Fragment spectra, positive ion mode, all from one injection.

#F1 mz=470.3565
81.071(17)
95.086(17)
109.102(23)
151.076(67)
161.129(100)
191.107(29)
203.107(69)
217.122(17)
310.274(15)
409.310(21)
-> Low-mass fragments fit 109.102 C8H13+, 95.086 C7H11+, 81.071 C6H9+. Formula: undetermined. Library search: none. Observed at 9.6 min.

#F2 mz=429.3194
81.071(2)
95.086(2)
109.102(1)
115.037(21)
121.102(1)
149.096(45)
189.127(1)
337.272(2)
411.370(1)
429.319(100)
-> C22H46NaO6+; most likely C22H46O6 as [M+Na]+. No structure assigned. Confidence 0.73. Observed at 9.7 min.
Peak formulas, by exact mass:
m/z 115.037 C3H8NaO3+
m/z 149.096 C10H13O+
m/z 429.319 precursor

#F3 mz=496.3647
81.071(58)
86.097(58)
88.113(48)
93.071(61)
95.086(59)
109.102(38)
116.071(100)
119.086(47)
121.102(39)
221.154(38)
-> Tentative composition C28H50NO6+. Another ion of the same compound would help confirm this. Confidence 0.55. Observed at 9.7 min.
Peak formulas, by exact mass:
m/z 81.071 C6H9+
m/z 86.097 C5H12N+
m/z 88.113 C5H14N+
m/z 93.071 C7H9+
m/z 95.086 C7H11+
m/z 109.102 C8H13+
m/z 116.071 C5H10NO2+
m/z 119.086 C9H11+
m/z 121.102 C9H13+
m/z 221.154 C14H21O2+

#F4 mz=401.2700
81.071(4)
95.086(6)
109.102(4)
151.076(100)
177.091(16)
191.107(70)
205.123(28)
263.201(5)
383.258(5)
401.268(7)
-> Tentatively 11'-carboxy-gamma-tocotrienol, CC(=CCCC1(C)CCc2cc(O)c(C)c(C)c2O1)CCC=C(C)CCC(=O)O (C25H36O4, [M+H]+). Class: Prenol lipids. Confidence 0.58. Observed at 9.7 min.
Structure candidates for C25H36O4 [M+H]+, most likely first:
11'-carboxy-gamma-tocotrienol, CC(=CCCC1(C)CCc2cc(O)c(C)c(C)c2O1)CCC=C(C)CCC(=O)O, p=0.58
none of these, p=0.42
Peak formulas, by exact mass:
m/z 81.071 C6H9+
m/z 95.086 C7H11+
m/z 109.102 C8H13+
m/z 151.076 C9H11O2+
m/z 177.091 C11H13O2+
m/z 191.107 C12H15O2+
m/z 205.123 C13H17O2+
m/z 263.201 C17H27O2+
m/z 383.258 C25H35O3+ (H2O lost)
m/z 401.268 precursor

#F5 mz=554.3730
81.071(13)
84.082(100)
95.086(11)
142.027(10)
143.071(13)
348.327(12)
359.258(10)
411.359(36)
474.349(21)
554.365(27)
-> Low-mass fragments fit 143.071 C7H11O3+, 95.086 C7H11+, 84.082 C5H10N+, 81.071 C6H9+. Formula: undetermined. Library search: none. Observed at 9.7 min.

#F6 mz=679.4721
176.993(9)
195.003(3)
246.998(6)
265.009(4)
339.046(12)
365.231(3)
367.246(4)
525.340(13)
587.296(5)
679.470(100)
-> Formula: undetermined. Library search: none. Observed at 9.7 min.

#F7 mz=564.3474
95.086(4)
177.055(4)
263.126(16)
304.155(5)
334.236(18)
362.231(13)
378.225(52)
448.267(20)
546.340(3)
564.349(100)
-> Low-mass fragments fit 95.086 C7H11+. Formula: undetermined. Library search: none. Observed at 9.7 min.

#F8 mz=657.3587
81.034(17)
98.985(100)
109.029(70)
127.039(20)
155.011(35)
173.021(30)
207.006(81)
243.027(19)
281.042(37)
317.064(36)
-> Low-mass fragments fit 127.039 C6H7O3+, 109.029 C6H5O2+, 81.034 C5H5O+. Candidate ion formulas, none certain: C35H54NaO10+ (100% of fragment height). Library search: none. Observed at 9.7 min.

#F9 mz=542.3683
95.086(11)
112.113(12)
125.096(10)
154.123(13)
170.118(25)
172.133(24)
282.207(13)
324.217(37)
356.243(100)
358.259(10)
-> Candidate ion formulas, none certain: C29H52NO8+ (100% of fragment height). If C29H52NO8+: fragments: 358.259 C19H36NO5+, 356.243 C19H34NO5+, 324.217 C18H30NO4+, 282.207 C16H28NO3+, 172.133 C9H18NO2+, 170.118 C9H16NO2+, 154.123 C9H16NO+, 125.096 C8H13O+, 112.113 C7H14N+, 95.086 C7H11+. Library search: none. Observed at 9.7 min.

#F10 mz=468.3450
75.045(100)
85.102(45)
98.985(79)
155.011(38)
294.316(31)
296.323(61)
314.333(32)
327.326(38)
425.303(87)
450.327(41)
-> Tentatively the lipid LPE O-18:0 (C23H50NO6P, [M+H]+). Confidence 0.64. Observed at 9.8 min.
Peak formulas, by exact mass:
m/z 75.045 C3H7O2+
m/z 85.102 C6H13+
m/z 98.985 H4O4P+
m/z 155.011 C3H8O5P+
m/z 294.316 C20H40N+
m/z 327.326 C21H43O2+
m/z 425.303 C21H46O6P+ (C2H5N lost)

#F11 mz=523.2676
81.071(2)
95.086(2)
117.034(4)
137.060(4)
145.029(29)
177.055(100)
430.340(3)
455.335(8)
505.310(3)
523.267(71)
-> Candidate ion formulas, none certain: C29H40NaO7+ (80% of fragment height). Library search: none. Observed at 9.8 min.

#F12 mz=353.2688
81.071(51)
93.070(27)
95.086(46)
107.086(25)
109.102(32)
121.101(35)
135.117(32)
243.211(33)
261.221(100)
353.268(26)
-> Tentatively the lipid MG 18:3 (C21H36O4, [M+H]+). Confidence 0.57. Observed at 9.8 min.
Peak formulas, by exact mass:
m/z 81.071 C6H9+
m/z 93.070 C7H9+
m/z 95.086 C7H11+
m/z 107.086 C8H11+
m/z 109.102 C8H13+
m/z 121.101 C9H13+
m/z 135.117 C10H15+
m/z 243.211 C18H27+
m/z 261.221 C18H29O+ (C3H8O3 lost)
m/z 353.268 precursor

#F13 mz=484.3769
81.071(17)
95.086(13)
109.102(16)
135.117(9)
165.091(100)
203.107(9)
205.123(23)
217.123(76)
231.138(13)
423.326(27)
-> Tentative composition C31H50NO3+. Confidence 0.67. Observed at 9.8 min.
Peak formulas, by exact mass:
m/z 81.071 C6H9+
m/z 95.086 C7H11+
m/z 109.102 C8H13+
m/z 135.117 C10H15+
m/z 165.091 C10H13O2+
m/z 203.107 C13H15O2+
m/z 205.123 C13H17O2+
m/z 217.123 C14H17O2+
m/z 231.138 C15H19O2+
m/z 423.326 C29H43O2+ (C2H7NO lost)

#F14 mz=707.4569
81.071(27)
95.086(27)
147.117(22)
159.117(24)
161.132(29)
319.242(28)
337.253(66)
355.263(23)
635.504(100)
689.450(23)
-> Low-mass fragments fit 161.132 C12H17+, 159.117 C12H15+, 147.117 C11H15+, 95.086 C7H11+, 81.071 C6H9+. Formula: undetermined. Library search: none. Observed at 9.8 min.

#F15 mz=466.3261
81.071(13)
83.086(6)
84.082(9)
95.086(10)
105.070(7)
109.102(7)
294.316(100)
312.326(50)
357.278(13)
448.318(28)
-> Precursor loses H2O to 448.318. Low-mass fragments fit 109.102 C8H13+, 105.070 C8H9+, 95.086 C7H11+, 84.082 C5H10N+, 83.086 C6H11+, 81.071 C6H9+. Candidate ion formulas, none certain: C25H44N3O5+ (96% of fragment height). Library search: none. Observed at 9.8 min.

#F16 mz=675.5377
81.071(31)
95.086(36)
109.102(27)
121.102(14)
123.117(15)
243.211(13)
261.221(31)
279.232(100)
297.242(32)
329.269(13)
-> Tentative composition C33H75N2O11+. Another ion of the same compound would help confirm this. Confidence 0.60. Observed at 9.8 min.
Peak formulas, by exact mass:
m/z 81.071 C6H9+
m/z 95.086 C7H11+
m/z 109.102 C8H13+
m/z 121.102 C9H13+
m/z 123.117 C9H15+
m/z 243.211 C18H27+
m/z 261.221 C18H29O+
m/z 279.232 C18H31O2+
m/z 297.242 C18H33O3+
m/z 329.269 C19H37O4+

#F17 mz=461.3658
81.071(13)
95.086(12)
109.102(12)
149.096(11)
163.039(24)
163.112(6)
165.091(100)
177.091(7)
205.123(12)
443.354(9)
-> [M+H]+ of C29H48O4; a weak lead is 13'-carboxy-alpha-tocopherol, Cc1c(C)c2c(c(C)c1O)CCC(C)(CCCC(C)CCCC(C)CCCC(C)C(=O)O)O2 or something close to it. Class: Prenol lipids. Confidence 0.54. Observed at 9.9 min.
Structure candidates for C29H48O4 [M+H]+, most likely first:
13'-carboxy-alpha-tocopherol, Cc1c(C)c2c(c(C)c1O)CCC(C)(CCCC(C)CCCC(C)CCCC(C)C(=O)O)O2, p=0.54
none of these, p=0.46
Peak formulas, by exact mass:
m/z 81.071 C6H9+
m/z 95.086 C7H11+
m/z 109.102 C8H13+
m/z 149.096 C10H13O+
m/z 163.039 C9H7O3+
m/z 163.112 C11H15O+
m/z 165.091 C10H13O2+
m/z 177.091 C11H13O2+
m/z 205.123 C13H17O2+
m/z 443.354 C29H47O3+ (H2O lost)

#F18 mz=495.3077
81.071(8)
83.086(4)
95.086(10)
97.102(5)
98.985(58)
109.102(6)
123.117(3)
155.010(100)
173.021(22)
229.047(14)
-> C24H48O8P+; most likely C24H47O8P as [M+H]+. No structure assigned. Class: Glycerophospholipids. Confidence 0.99. Observed at 9.9 min.
Peak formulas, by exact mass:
m/z 81.071 C6H9+
m/z 83.086 C6H11+
m/z 95.086 C7H11+
m/z 97.102 C7H13+
m/z 98.985 H4O4P+
m/z 109.102 C8H13+
m/z 155.010 C3H8O5P+
m/z 173.021 C3H10O6P+
m/z 229.047 C6H14O7P+

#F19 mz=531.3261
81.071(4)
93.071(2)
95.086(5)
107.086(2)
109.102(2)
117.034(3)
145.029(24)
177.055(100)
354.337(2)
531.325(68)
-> Candidate ion formulas, none certain: C30H47N2O4S+ (90% of fragment height). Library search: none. Observed at 9.9 min.

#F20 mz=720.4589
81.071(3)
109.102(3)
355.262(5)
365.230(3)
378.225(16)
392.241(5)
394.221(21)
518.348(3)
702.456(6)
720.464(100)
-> Low-mass fragments fit 109.102 C8H13+, 81.071 C6H9+. Formula: undetermined. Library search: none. Observed at 9.9 min.

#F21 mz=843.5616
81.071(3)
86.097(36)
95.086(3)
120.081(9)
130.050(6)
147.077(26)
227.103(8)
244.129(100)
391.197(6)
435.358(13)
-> Tentative composition C45H75N6O9+. Class: Polypeptides. Confidence 0.79. Observed at 9.9 min.
Peak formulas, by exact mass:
m/z 86.097 C5H12N+
m/z 120.081 C8H10N+
m/z 130.050 C5H8NO3+
m/z 147.077 C5H11N2O3+
m/z 227.103 C10H15N2O4+
m/z 244.129 C10H18N3O4+
m/z 435.358 C26H47N2O3+

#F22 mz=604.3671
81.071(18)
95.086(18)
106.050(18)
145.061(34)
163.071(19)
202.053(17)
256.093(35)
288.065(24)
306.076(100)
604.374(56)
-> Low-mass fragments fit 145.061 C5H9N2O3+, 106.050 C3H8NO3+, 95.086 C7H11+, 81.071 C6H9+. Formula: undetermined. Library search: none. Observed at 9.9 min.

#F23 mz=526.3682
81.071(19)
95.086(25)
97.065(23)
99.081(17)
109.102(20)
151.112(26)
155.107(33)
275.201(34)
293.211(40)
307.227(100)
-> Low-mass fragments fit 151.112 C10H15O+, 109.102 C8H13+, 99.081 C6H11O+, 97.065 C6H9O+, 95.086 C7H11+, 81.071 C6H9+. Candidate ion formulas, none certain: C28H52N3O4S+ (100% of fragment height). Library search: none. Observed at 9.9 min.

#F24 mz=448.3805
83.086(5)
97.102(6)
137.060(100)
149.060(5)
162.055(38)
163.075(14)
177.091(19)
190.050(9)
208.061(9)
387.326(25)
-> Low-mass fragments fit 97.102 C7H13+, 83.086 C6H11+. Formula: undetermined. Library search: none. Observed at 10.0 min.

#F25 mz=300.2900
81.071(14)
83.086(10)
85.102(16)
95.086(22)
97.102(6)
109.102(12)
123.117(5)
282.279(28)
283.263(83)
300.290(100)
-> [M+H]+ of C18H37NO2; probably Palmitoylethanolamide, CCCCCCCCCCCCCCCC(=O)NCCO or a near isomer. Class: Organonitrogen compounds. Confidence 0.76. Observed at 10.0 min.
Structure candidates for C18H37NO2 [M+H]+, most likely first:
Palmitoylethanolamide, CCCCCCCCCCCCCCCC(=O)NCCO, p=0.76
2-aminoethyl hexadecanoate, CCCCCCCCCCCCCCCC(=O)OCCN, p=0.04
none of these, p=0.20
Peak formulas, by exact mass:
m/z 81.071 C6H9+
m/z 83.086 C6H11+
m/z 85.102 C6H13+
m/z 95.086 C7H11+
m/z 97.102 C7H13+
m/z 109.102 C8H13+
m/z 123.117 C9H15+
m/z 282.279 C18H36NO+ (H2O lost)
m/z 283.263 C18H35O2+ (NH3 lost)
m/z 300.290 precursor

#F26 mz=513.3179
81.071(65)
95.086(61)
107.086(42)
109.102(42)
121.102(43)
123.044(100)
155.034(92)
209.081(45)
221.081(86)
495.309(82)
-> Precursor loses H2O to 495.309. Low-mass fragments fit 123.044 C7H7O2+, 121.102 C9H13+, 109.102 C8H13+, 107.086 C8H11+, 95.086 C7H11+, 81.071 C6H9+. Formula: undetermined. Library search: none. Observed at 10.0 min.

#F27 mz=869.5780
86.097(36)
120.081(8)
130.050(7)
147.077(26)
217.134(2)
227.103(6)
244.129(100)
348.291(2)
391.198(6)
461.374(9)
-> C47H77N6O9+; most likely C47H76N6O9 as [M+H]+. No structure assigned. Confidence 0.72. Observed at 10.0 min.
Peak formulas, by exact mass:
m/z 86.097 C5H12N+
m/z 120.081 C8H10N+
m/z 130.050 C5H8NO3+
m/z 147.077 C5H11N2O3+
m/z 227.103 C10H15N2O4+
m/z 244.129 C10H18N3O4+
m/z 461.374 C28H49N2O3+

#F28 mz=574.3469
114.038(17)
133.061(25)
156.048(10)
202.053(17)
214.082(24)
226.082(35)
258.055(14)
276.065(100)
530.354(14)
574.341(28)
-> Formula: undetermined. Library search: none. Observed at 10.0 min.

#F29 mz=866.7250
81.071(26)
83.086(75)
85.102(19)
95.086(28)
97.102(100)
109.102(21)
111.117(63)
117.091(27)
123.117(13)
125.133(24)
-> Low-mass fragments fit 125.133 C9H17+, 123.117 C9H15+, 117.091 C6H13O2+, 111.117 C8H15+, 109.102 C8H13+, 97.102 C7H13+, 95.086 C7H11+, 85.102 C6H13+, 83.086 C6H11+, 81.071 C6H9+. Formula: undetermined. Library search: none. Observed at 10.0 min.

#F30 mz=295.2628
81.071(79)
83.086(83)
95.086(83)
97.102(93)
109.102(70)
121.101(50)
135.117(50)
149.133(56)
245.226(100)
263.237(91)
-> C19H35O2+; most likely C19H34O2 as [M+H]+. No structure assigned. Class: Fatty Acyls. Confidence 0.83. Observed at 10.1 min.
Peak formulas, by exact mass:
m/z 81.071 C6H9+
m/z 83.086 C6H11+
m/z 95.086 C7H11+
m/z 97.102 C7H13+
m/z 109.102 C8H13+
m/z 121.101 C9H13+
m/z 135.117 C10H15+
m/z 149.133 C11H17+
m/z 245.226 C18H29+ (CH6O2 lost)
m/z 263.237 C18H31O+ (CH4O lost)

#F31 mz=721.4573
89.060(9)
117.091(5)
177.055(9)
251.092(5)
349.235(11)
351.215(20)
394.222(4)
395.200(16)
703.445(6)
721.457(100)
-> Precursor loses H2O to 703.445. Low-mass fragments fit 117.091 C6H13O2+, 89.060 C4H9O2+. Formula: undetermined. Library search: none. Observed at 10.1 min.

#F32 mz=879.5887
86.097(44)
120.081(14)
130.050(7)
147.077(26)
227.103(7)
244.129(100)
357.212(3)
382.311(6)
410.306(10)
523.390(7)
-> Low-mass fragments fit 147.077 C5H11N2O3+, 130.050 C5H8NO3+, 120.081 C8H10N+, 86.097 C5H12N+. Formula: undetermined. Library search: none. Observed at 10.1 min.

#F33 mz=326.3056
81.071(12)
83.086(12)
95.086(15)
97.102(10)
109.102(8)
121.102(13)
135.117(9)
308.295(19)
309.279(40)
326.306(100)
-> Tentatively the lipid NAE 18:1 (C20H39NO2, [M+H]+). Confidence 0.53. Observed at 10.1 min.
Peak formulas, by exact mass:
m/z 81.071 C6H9+
m/z 83.086 C6H11+
m/z 95.086 C7H11+
m/z 97.102 C7H13+
m/z 109.102 C8H13+
m/z 121.102 C9H13+
m/z 135.117 C10H15+
m/z 308.295 C20H38NO+ (H2O lost)
m/z 309.279 C20H37O2+ (NH3 lost)
m/z 326.306 precursor

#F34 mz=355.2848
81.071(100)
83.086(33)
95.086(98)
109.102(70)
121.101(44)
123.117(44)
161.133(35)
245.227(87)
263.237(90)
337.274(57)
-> C21H39O4+; most likely C21H38O4 as [M+H]+. No structure assigned. Confidence 0.96. Observed at 10.1 min.
Peak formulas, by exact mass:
m/z 81.071 C6H9+
m/z 83.086 C6H11+
m/z 95.086 C7H11+
m/z 109.102 C8H13+
m/z 121.101 C9H13+
m/z 123.117 C9H15+
m/z 161.133 C12H17+
m/z 245.227 C18H29+
m/z 263.237 C18H31O+ (C3H8O3 lost)
m/z 337.274 C21H37O3+ (H2O lost)

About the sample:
Source: Mus musculus
Acquired on: Q Exactive
Study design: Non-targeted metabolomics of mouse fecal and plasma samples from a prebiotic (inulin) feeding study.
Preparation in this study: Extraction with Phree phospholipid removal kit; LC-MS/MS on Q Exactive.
Extract: Phree phospholipid removal kit
Treatment: inulin prebiotic
Material: feces
Title: Plasma and Fecal Samples
